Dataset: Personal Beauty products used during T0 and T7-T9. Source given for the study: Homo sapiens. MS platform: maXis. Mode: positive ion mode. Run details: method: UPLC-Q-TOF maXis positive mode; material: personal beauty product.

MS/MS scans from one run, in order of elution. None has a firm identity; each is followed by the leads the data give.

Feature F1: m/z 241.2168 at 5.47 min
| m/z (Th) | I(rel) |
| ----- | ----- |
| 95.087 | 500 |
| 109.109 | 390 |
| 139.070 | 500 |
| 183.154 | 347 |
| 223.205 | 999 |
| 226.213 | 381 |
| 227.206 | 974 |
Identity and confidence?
Likely formula C15H28O2 ([M+H]+, ion C15H29O2+). Much of the strong signal is not assigned to this ion.

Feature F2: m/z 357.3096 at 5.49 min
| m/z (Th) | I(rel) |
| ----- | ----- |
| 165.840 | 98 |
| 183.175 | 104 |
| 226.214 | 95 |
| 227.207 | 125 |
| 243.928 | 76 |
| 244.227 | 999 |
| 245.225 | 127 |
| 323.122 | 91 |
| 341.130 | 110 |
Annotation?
Candidate ion formulas, none certain: C20H41N2O3+ 0.30. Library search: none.

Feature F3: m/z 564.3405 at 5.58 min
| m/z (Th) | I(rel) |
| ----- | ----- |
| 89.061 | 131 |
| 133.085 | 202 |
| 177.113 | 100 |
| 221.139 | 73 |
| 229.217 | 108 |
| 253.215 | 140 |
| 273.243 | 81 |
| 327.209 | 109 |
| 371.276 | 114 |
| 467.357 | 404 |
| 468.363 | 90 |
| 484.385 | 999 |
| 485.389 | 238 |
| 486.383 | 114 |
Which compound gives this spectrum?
Mass differences fit SO3 to 484.385. Low-mass fragments fit 89.061 C4H9O2+. Formula: undetermined. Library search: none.
